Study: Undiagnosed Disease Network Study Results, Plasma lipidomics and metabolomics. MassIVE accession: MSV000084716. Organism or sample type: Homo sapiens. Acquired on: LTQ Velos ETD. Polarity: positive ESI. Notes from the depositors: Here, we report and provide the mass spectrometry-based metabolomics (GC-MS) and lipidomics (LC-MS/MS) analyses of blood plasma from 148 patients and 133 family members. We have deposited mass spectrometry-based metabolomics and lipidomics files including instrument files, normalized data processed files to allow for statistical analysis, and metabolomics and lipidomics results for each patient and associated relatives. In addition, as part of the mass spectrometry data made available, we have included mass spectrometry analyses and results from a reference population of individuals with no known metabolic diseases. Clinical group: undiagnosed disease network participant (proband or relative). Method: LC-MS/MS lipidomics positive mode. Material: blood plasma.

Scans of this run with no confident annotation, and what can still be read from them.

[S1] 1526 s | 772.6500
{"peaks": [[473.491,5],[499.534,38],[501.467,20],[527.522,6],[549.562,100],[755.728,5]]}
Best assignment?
Tentative composition C49H87O6+.

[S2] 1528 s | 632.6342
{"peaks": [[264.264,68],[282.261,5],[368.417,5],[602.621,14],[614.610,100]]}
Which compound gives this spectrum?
Tentative composition C42H82NO2+. Much of the strong signal is not assigned to this ion.

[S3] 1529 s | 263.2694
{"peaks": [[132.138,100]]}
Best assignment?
Tentative composition C14H35N2O2+. Estimated probability 0.74.
Assigned peaks: 132.138: C7H18NO+

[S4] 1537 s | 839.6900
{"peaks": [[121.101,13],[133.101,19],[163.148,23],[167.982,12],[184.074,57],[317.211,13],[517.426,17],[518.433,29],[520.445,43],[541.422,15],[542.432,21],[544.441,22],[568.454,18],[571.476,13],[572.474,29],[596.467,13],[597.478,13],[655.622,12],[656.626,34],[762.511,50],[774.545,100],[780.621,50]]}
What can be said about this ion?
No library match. No confident formula. By mass alone: 163.148 C12H19+, 133.101 C10H13+, 121.101 C9H13+.

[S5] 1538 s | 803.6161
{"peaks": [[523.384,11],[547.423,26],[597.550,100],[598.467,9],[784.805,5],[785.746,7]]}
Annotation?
Tentative composition C50H84NaO6+. This scan alone may not settle the call.

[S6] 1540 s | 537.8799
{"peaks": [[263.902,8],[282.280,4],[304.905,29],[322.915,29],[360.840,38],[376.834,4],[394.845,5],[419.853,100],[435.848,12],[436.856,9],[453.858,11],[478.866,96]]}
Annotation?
Likely inorganic or metal-containing ion. Estimated probability 0.80.

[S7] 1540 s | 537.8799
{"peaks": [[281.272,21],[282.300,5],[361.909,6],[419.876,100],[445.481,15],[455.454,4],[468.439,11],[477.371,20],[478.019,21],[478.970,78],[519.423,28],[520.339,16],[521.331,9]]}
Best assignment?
Likely inorganic or metal-containing ion. This scan alone may not settle the call. Estimated probability 0.78.

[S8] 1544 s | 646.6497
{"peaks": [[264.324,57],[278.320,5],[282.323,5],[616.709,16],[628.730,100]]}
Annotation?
Ion formula C43H84NO2+; adduct and structure open. This scan alone may not settle the call. Much of the strong signal is not assigned to this ion.

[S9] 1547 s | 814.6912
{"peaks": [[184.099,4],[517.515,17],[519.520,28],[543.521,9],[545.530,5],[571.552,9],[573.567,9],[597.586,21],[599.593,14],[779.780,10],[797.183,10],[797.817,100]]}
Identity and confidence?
Tentative composition C51H92NO6+. This scan alone may not settle the call. Much of the strong signal is not assigned to this ion.

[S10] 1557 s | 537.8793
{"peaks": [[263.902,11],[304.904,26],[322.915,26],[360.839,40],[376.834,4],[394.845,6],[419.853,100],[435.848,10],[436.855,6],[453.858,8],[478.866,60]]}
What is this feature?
Likely inorganic or metal-containing ion. Estimated probability 0.80.

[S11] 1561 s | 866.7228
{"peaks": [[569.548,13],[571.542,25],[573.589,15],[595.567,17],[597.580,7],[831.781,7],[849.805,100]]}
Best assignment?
Tentative composition C55H96NO6+. Much of the strong signal is not assigned to this ion.

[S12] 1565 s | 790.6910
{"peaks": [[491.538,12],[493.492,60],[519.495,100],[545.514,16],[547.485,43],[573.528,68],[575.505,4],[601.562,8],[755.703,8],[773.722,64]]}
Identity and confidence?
Ion formula C49H92NO6+; adduct and structure open. This scan alone may not settle the call.

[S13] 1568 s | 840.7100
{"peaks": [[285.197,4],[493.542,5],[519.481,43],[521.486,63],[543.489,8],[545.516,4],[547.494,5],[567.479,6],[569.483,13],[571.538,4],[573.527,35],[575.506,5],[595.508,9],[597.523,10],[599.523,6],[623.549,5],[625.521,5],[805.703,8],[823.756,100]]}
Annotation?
Tentative composition C53H94NO6+. This scan alone may not settle the call. Much of the strong signal is not assigned to this ion.

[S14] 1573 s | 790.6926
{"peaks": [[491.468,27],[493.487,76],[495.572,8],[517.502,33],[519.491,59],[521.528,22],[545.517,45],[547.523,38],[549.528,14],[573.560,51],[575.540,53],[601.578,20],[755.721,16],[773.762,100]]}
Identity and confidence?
Tentative composition C49H92NO6+. This scan alone may not settle the call. Estimated probability 0.75.
Assigned peaks: 521.528: C35H69O2+; 573.560: C39H73O2+; 575.540: C38H71O3+; 601.578: C37H77O5+

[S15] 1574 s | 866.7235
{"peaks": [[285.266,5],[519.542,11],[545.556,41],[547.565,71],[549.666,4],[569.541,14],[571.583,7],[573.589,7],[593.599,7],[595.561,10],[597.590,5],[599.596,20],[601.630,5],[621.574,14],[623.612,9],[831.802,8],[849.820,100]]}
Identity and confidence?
Tentative composition C55H96NO6+. This scan alone may not settle the call.
